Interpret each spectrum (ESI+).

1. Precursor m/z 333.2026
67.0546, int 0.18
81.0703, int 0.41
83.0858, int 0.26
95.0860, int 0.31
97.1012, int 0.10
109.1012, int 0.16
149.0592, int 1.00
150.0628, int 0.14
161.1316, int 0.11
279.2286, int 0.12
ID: Ion C18H30NaO4+, likely [M+Na]+ of C18H30O4; structure open. (p = 0.74). tR 9.5 min.
Fragment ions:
- 67.0546 = C5H7+
- 81.0703 = C6H9+
- 83.0858 = C6H11+
- 95.0860 = C7H11+
- 97.1012 = C7H13+
- 109.1012 = C8H13+
- 149.0592 = C9H9O2+ loss of C9H21NaO2
- 161.1316 = C12H17+ loss of C6H13NaO4

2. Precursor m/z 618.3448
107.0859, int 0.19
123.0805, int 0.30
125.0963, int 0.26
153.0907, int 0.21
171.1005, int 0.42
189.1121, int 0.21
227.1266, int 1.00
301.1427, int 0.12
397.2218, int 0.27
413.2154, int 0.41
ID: By mass alone: 125.0963 C8H13O+, 123.0805 C8H11O+, 107.0859 C8H11+. Formula candidates: C30H52NO12+ (score 0.45, explains 93%). tR 8.9 min.

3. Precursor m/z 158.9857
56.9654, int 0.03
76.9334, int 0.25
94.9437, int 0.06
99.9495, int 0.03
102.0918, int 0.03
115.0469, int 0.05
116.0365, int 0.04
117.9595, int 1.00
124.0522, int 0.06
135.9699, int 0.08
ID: Reads as inorganic or metal-containing ion. (p = 0.80). tR 14.2 min.

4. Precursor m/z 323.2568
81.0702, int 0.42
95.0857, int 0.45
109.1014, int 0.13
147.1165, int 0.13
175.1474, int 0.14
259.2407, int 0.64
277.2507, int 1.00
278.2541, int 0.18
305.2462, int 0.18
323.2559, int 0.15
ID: Ion formula C20H35O3+; adduct and structure open. (p = 1.00). tR 11.1 min.
Fragment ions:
- 81.0702 = C6H9+
- 95.0857 = C7H11+
- 109.1014 = C8H13+
- 147.1165 = C11H15+ loss of C9H20O3
- 175.1474 = C13H19+ loss of C7H16O3
- 259.2407 = C19H31+ loss of CH2O2 + H2O
- 305.2462 = C20H33O2+ loss of H2O
- 323.2559 = C20H35O3+ precursor

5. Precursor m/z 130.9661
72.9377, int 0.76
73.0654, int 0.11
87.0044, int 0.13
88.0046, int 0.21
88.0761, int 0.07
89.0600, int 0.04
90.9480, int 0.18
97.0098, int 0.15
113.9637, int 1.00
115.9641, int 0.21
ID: Probably not a sample metabolite as such: iron adduct ion, FeC2H5NO2+. (p = 0.97). tR 15.0 min.

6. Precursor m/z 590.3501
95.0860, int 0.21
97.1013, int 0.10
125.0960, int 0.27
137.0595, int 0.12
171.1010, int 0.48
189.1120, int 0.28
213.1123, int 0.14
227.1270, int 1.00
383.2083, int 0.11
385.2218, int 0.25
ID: Best ion formula, uncertain: C29H52NO11+. tR 9.2 min.
Fragment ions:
- 95.0860 = C7H11+
- 97.1013 = C7H13+
- 125.0960 = C8H13O+
- 137.0595 = C8H9O2+
- 171.1010 = C9H15O3+
- 189.1120 = C9H17O4+
- 213.1123 = C11H17O4+
- 227.1270 = C12H19O4+
- 385.2218 = C20H33O7+

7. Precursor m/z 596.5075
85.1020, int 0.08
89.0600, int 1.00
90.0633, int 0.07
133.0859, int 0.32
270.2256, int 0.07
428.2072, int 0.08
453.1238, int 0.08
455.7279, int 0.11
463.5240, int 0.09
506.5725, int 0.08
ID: Tentatively CCCCCCCCCCCCCCCCCCOCCOCCOCCOCCOCCOCCOCCO or a related isomer (C32H66O8, [M+NH4]+). (p = 0.50). tR 13.0 min.
Fragment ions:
- 85.1020 = C6H13+
Structure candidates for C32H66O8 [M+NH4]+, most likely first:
- CCCCCCCCCCCCCCCCCCOCCOCCOCCOCCOCCOCCOCCO (0.24)
- other (0.76)

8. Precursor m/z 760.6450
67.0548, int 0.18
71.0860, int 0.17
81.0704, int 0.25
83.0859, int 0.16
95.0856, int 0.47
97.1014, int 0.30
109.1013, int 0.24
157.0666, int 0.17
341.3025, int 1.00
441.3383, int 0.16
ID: By mass alone: 109.1013 C8H13+, 97.1014 C7H13+, 95.0856 C7H11+, 83.0859 C6H11+, 81.0704 C6H9+, 71.0860 C5H11+, 67.0548 C5H7+. tR 12.2 min.

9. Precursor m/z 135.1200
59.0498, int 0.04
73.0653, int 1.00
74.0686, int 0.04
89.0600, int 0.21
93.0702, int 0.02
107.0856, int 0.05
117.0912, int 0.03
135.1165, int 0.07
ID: No annotation. tR 9.1 min.

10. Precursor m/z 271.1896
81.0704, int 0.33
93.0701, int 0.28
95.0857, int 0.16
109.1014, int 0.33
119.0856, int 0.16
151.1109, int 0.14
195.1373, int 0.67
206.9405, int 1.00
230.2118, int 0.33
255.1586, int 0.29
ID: Best ion formula, uncertain: C15H27O4+. (p = 0.85). tR 8.8 min.
Fragment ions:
- 81.0704 = C6H9+ loss of C9H18O4
- 93.0701 = C7H9+ loss of C8H18O4
- 95.0857 = C7H11+ loss of C8H16O4
- 109.1014 = C8H13+ loss of C7H14O4
- 119.0856 = C9H11+ loss of C6H16O4
- 151.1109 = C10H15O+ loss of C5H12O3
- 195.1373 = C12H19O2+ loss of C3H8O2
- 255.1586 = C14H23O4+ loss of CH4

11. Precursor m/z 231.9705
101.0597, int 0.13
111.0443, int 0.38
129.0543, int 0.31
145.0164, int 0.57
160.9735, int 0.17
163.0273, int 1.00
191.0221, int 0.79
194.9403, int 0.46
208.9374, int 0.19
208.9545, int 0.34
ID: Not annotated. tR 14.3 min.

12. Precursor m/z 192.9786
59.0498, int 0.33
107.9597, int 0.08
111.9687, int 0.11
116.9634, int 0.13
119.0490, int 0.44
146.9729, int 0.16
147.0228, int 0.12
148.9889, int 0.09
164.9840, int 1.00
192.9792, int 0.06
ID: Neutral losses: CO to 164.9840, CH2O2 to 146.9729. tR 14.7 min.

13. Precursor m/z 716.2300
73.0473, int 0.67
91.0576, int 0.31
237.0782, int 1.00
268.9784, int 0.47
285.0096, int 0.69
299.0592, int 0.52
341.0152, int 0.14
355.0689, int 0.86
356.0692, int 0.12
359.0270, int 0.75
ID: Reads as siloxane background ion. (p = 0.95). tR 12.8 min.

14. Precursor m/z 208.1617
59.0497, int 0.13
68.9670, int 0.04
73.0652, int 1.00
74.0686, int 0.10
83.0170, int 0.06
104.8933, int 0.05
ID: Unknown. tR 11.6 min.

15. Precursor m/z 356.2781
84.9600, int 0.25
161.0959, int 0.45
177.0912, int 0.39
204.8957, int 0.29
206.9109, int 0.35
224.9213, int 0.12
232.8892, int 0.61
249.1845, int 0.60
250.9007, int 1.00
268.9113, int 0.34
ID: Best ion formula, uncertain: C20H38NO4+. This scan alone may not settle the call. Much of the strong signal is not assigned to this ion. tR 14.2 min.

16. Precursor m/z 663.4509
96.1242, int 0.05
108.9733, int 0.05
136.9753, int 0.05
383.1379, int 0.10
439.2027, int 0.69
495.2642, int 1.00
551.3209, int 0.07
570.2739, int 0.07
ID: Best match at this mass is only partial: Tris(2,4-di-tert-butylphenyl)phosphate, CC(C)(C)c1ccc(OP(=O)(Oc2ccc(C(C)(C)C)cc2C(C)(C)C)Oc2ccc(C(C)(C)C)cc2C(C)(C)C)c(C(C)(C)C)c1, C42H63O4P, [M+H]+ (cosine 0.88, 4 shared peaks). tR 13.9 min.

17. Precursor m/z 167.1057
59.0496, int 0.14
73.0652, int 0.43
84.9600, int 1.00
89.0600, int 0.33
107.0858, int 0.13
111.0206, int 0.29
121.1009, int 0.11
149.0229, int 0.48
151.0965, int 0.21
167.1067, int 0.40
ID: Ion C10H15O2+, likely [M+H]+ of C10H14O2; structure open. Much of the strong signal is not assigned to this ion. tR 9.2 min.

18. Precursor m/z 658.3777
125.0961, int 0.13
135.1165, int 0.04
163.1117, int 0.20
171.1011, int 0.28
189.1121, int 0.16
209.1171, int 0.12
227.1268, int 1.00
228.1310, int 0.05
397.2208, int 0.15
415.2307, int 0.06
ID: Ion C33H56NO12+, likely [M+NH4]+ of C33H52O12; structure open. (p = 0.75). tR 9.2 min.
Fragment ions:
- 125.0961 = C8H13O+
- 163.1117 = C11H15O+
- 171.1011 = C9H15O3+
- 189.1121 = C9H17O4+
- 209.1171 = C12H17O3+
- 227.1268 = C12H19O4+
- 397.2208 = C21H33O7+
- 415.2307 = C21H35O8+

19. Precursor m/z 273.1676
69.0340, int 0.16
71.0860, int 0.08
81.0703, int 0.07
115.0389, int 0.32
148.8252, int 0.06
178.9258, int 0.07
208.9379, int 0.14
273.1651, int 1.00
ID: By mass alone: 115.0389 C5H7O3+, 81.0703 C6H9+, 71.0860 C5H11+, 69.0340 C4H5O+. tR 9.3 min.

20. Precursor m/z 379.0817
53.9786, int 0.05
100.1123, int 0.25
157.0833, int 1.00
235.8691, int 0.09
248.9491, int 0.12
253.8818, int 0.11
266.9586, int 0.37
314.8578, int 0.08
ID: By mass alone: 100.1123 C6H14N+. tR 15.0 min.

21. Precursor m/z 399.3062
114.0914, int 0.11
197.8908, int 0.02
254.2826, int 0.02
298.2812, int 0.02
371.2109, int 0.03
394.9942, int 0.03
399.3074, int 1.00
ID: Ion formula C21H44NaO5+; adduct and structure open. Another ion of the same compound would help confirm this. tR 10.4 min.

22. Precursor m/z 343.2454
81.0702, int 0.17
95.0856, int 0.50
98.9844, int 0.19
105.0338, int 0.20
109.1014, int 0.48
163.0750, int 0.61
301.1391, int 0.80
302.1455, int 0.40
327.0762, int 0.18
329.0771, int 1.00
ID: By mass alone: 109.1014 C8H13+, 95.0856 C7H11+, 81.0702 C6H9+. tR 9.2 min.

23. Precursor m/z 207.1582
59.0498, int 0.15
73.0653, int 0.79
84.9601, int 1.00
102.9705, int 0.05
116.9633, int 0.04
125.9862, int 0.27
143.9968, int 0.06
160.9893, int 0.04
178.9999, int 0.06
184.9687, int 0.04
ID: Ion C10H23O4+, likely [M+H]+ of C10H22O4; structure open. Much of the strong signal is not assigned to this ion. tR 14.9 min.

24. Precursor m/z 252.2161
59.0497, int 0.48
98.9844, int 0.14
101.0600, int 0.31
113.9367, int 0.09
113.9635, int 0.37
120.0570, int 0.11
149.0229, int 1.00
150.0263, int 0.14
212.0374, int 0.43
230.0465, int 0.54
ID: No confident match or formula. tR 14.9 min.

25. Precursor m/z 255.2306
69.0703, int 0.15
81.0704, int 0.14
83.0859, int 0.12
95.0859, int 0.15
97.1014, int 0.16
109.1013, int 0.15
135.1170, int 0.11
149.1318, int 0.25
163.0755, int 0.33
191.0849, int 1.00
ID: Ion C16H31O2+, likely [M+H]+ of C16H30O2; structure open. Much of the strong signal is not assigned to this ion. tR 9.7 min.

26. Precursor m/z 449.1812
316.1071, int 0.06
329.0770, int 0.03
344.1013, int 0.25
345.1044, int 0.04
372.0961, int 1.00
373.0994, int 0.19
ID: Best ion formula, uncertain: C27H26N2NaO3+. Another ion of the same compound would help confirm this. tR 8.9 min.

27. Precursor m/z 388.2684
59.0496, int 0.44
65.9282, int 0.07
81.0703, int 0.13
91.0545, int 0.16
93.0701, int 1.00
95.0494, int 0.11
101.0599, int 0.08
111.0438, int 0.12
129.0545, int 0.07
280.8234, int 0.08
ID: Ion C20H38NO6+, likely [M+NH4]+ of C20H34O6; structure open. (p = 0.75). tR 9.1 min.
Fragment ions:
- 59.0496 = C3H7O+
- 81.0703 = C6H9+
- 91.0545 = C7H7+
- 93.0701 = C7H9+
- 95.0494 = C6H7O+
- 101.0599 = C5H9O2+
- 111.0438 = C6H7O2+
- 129.0545 = C6H9O3+

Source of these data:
Organisms in the study include: Bacteria, Fungi
MS platform: Q Exactive Plus
Preparation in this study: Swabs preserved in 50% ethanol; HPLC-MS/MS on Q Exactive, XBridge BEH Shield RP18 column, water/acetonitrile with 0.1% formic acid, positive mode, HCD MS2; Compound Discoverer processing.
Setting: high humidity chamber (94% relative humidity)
Material: building material coupon swab
Study: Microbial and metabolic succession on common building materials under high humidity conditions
